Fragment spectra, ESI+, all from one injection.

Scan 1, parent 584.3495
large [over 20%]: 184.0733 / 104.1069 / 86.0963. small [up to 20%]: 504.3437 / 522.3552 / 548.3754 / 270.2786 / 566.3451 / 124.9999 / 530.3646 / 365.3073 / 64.9234 / 64.9274 / 60.0812 / 185.0769 / 520.3394 / 163.0157 / 502.3290 / 258.1099 / 133.0866 / 73.0285 / 71.0730.
Interpretation: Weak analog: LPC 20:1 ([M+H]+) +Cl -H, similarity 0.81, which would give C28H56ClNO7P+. Low-mass fragments fit 104.1069 C5H14NO+, 86.0963 C5H12N+. It comes off at 823 s.

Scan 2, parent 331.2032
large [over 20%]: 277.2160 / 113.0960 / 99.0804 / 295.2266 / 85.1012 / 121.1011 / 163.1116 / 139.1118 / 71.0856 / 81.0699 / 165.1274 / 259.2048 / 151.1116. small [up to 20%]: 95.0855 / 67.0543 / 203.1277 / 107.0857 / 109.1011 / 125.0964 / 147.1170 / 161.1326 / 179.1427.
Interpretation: Formula candidates: C18H32ClO3+ 0.12. Neutral losses: HCl to 295.2266. Low-mass fragments fit 165.1274 C11H17O+, 163.1116 C11H15O+, 161.1326 C12H17+, 151.1116 C10H15O+, 147.1170 C11H15+, 139.1118 C9H15O+, 125.0964 C8H13O+, 121.1011 C9H13+, 113.0960 C7H13O+, 109.1011 C8H13+, 107.0857 C8H11+, 99.0804 C6H11O+, 95.0855 C7H11+, 85.1012 C6H13+, 81.0699 C6H9+, 71.0856 C5H11+, 67.0543 C5H7+. It comes off at 822 s.

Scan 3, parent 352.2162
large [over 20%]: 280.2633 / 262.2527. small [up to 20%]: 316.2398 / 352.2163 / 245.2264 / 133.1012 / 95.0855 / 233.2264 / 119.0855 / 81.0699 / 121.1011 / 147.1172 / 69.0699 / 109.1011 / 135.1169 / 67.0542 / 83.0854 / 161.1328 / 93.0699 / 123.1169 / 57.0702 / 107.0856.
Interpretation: Ion formula probably C18H36Cl2NO+. Another ion of the same compound would help confirm this. Some main peaks are unassigned, so the spectrum may be mixed. It comes off at 822 s.

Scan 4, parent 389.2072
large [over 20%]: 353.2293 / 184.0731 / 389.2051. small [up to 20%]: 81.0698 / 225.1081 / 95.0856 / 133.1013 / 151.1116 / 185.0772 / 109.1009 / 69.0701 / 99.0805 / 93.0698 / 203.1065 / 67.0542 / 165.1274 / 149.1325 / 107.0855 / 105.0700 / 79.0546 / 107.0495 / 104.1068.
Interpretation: Low-mass fragments fit 151.1116 C10H15O+, 133.1013 C10H13+, 95.0856 C7H11+, 81.0698 C6H9+. It comes off at 823 s.

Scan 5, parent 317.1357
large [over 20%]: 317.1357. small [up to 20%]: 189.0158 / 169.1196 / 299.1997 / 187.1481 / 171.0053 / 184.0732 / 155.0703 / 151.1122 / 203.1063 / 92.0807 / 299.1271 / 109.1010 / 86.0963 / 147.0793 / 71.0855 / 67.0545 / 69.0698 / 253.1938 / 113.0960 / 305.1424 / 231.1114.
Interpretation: Ion C16H22NaO5+, likely [M+Na]+ of C16H22O5; structure open. It comes off at 823 s.
Peak assignments: 67.0545 C5H7+ | 69.0698 C5H9+ | 71.0855 C5H11+ | 109.1010 C8H13+ | 113.0960 C7H13O+ | 151.1122 C10H15O+ | 155.0703 C8H11O3+ | 169.1196 C8H18NaO2+ | 184.0732 C9H12O4+• | 187.1481 C14H19+ | 189.0158 C8H6NaO4+ | 203.1063 C13H15O2+ | 317.1357 precursor
Chance of each structure for C16H22O5 [M+Na]+: Mono(2-ethyl-5-hydroxyhexyl)phthalate, CCC(CCC(C)O)COC(=O)c1ccccc1C(=O)O 0.43 | 2-(4-butoxybutoxycarbonyl)benzoic acid, CCCCOCCCCOC(=O)c1ccccc1C(=O)O 0.06 | not listed 0.51

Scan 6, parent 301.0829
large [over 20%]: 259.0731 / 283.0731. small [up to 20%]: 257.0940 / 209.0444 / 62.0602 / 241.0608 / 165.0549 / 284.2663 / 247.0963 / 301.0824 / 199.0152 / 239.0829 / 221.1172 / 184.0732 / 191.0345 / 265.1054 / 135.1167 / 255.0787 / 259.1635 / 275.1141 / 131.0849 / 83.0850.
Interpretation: Ion formula probably C15H18KO4+. Another ion of the same compound would help confirm this. It comes off at 825 s.
Peak assignments: 165.0549 C9H9O3+ | 199.0152 C10H8KO2+ | 221.1172 C13H17O3+ (C2HKO lost) | 239.0829 C14H16KO+ (CH2O3 lost) | 247.0963 C14H15O4+ (CH3K lost) | 257.0940 C14H18KO2+ (CO2 lost) | 259.0731 C13H16KO3+ (C2H2O lost) | 283.0731 C15H16KO3+ (H2O lost) | 301.0824 precursor

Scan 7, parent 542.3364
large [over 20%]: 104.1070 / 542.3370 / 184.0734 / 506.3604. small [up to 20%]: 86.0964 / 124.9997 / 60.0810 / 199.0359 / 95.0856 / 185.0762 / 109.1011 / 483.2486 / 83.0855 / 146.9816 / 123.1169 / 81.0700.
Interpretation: Neutral losses: HCl to 506.3604. Low-mass fragments fit 104.1070 C5H14NO+, 86.0964 C5H12N+. It comes off at 824 s.

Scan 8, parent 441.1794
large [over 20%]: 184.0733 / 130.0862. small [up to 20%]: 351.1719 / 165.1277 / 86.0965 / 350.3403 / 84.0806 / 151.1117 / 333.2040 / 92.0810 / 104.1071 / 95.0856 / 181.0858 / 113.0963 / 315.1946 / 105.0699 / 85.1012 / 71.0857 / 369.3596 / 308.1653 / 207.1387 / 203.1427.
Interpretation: Formula candidates: C19H29N4O6S+ 0.11. Low-mass fragments fit 165.1277 C11H17O+, 151.1117 C10H15O+, 130.0862 C6H12NO2+, 113.0963 C7H13O+, 105.0699 C8H9+, 104.1071 C5H14NO+, 95.0856 C7H11+, 86.0965 C5H12N+, 85.1012 C6H13+, 84.0806 C5H10N+, 71.0857 C5H11+. It comes off at 824 s.

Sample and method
Species: Homo sapiens
Method: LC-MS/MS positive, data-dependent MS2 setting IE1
Material: serum (reference material SRM 971)
Study: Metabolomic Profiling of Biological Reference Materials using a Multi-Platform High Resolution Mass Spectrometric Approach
